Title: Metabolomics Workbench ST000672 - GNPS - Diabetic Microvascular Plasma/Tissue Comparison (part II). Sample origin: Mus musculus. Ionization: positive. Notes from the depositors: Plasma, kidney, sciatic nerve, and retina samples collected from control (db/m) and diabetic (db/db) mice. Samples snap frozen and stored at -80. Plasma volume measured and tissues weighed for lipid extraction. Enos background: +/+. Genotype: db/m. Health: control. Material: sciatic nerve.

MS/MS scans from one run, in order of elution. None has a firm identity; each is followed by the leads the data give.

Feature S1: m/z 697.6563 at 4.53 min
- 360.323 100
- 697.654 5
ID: Best ion formula, uncertain: C44H86N2NaO2+.
Fragment ions: 360.323 C22H43NNaO+ | 697.654 C44H86N2NaO2+ precursor

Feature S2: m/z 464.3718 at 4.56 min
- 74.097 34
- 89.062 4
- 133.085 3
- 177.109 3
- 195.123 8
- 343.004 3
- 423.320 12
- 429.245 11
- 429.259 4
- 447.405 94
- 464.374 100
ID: Best ion formula, uncertain: C28H50NO4+. A better scan would help confirm this.

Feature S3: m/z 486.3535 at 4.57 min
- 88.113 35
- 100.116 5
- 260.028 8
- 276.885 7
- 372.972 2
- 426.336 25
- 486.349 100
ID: Precursor loses C2H4O2 to 426.336. By mass alone: 88.113 C5H14N+. No confident formula. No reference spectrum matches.

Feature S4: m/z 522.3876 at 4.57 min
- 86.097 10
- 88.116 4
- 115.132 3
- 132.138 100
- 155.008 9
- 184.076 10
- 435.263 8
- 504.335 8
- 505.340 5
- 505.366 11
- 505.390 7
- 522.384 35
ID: By mass alone: 132.138 C7H18NO+, 86.097 C5H12N+. Candidate ion formulas, none certain: C29H52N3O5+ 0.09. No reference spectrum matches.

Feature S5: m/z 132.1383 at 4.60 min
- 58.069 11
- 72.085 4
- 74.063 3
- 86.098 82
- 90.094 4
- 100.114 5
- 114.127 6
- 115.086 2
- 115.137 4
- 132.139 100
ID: Composition C7H18NO+; not identified further. A better scan would help confirm this.

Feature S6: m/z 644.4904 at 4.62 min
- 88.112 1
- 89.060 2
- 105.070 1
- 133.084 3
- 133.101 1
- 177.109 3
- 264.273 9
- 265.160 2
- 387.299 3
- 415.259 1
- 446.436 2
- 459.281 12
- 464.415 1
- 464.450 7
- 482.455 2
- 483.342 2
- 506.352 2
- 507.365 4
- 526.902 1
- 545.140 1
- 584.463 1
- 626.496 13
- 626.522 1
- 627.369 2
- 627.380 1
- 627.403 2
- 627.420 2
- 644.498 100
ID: By mass alone: 133.101 C10H13+, 105.070 C8H9+, 89.060 C4H9O2+, 88.112 C5H14N+. No confident formula. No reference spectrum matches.

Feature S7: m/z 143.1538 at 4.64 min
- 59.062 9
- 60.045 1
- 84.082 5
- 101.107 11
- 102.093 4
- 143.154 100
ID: Likely formula C8H18N2 ([M+H]+, ion C8H19N2+).

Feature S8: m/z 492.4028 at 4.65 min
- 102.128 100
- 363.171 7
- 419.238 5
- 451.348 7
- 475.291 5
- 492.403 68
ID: Best ion formula, uncertain: C30H54NO4+. The call may need more than this one scan.

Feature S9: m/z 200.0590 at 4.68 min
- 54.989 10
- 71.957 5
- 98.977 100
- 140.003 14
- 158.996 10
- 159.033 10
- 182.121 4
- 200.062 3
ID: Reads as calcium adduct ion (CaC7H14NO3+).

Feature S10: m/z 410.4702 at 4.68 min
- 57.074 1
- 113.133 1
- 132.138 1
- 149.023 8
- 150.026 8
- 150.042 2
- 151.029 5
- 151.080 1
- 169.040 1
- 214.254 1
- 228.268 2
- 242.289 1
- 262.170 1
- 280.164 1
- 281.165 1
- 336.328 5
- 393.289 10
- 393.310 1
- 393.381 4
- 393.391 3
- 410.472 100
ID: By mass alone: 132.138 C7H18NO+, 113.133 C8H17+. No confident formula. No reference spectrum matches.

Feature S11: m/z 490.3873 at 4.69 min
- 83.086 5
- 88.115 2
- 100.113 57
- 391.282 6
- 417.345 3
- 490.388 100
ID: Likely formula C30H51NO4 ([M+H]+, ion C30H52NO4+).
Fragment ions: 83.086 C6H11+ | 100.113 C6H14N+ | 391.282 C24H39O4+ (loss of C6H13N) | 490.388 C30H52NO4+ precursor

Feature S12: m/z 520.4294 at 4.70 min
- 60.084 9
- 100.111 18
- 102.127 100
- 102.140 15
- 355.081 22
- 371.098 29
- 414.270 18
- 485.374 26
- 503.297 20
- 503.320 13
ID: By mass alone: 102.127 C6H16N+, 100.111 C6H14N+. No confident formula. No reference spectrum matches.

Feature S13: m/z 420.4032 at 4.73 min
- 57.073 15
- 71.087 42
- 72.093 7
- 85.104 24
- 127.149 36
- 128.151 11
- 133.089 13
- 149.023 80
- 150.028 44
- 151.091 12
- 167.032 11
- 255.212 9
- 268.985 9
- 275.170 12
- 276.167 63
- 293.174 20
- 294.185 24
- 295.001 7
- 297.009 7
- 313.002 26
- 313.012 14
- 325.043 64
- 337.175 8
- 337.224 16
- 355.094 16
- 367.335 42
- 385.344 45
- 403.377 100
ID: Precursor loses NH3 to 403.377. By mass alone: 127.149 C9H19+. No confident formula. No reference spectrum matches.

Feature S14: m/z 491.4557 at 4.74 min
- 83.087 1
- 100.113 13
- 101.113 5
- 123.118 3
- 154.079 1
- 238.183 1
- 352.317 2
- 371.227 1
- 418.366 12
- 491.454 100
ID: [M+H]+ of C31H58N2O2; a weak lead is CCCCCCCCCCCCCCCCCCC1CC(=O)N(C2CC(C)(C)NC(C)(C)C2)C1=O or something close to it.
Fragment ions: 100.113 C6H14N+ | 123.118 C9H15+ | 418.366 C27H48NO2+ (loss of C4H11N) | 491.454 C31H59N2O2+ precursor
Candidates for C31H58N2O2 [M+H]+, with the chance of each: CCCCCCCCCCCCCCCCCCC1CC(=O)N(C2CC(C)(C)NC(C)(C)C2)C1=O: 70% | not listed: 30%

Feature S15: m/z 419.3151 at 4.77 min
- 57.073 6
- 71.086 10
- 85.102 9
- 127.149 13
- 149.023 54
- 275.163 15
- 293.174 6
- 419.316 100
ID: [M+H]+ of C26H42O4; probably Diisononyl phthalate, CC(C)CCCCCCOC(=O)c1ccccc1C(=O)OCCCCCCC(C)C or a near isomer.
Fragment ions: 71.086 C5H11+ | 85.102 C6H13+ | 127.149 C9H19+ | 149.023 C8H5O3+ | 275.163 C17H23O3+ | 293.174 C17H25O4+ | 419.316 C26H43O4+ precursor
Candidates for C26H42O4 [M+H]+, with the chance of each: Diisononyl phthalate, CC(C)CCCCCCOC(=O)c1ccccc1C(=O)OCCCCCCC(C)C: 76% | Bis(3,5,5-trimethylhexyl) phthalate, CC(CCOC(=O)c1ccccc1C(=O)OCCC(C)CC(C)(C)C)CC(C)(C)C: 8% | not listed: 16%
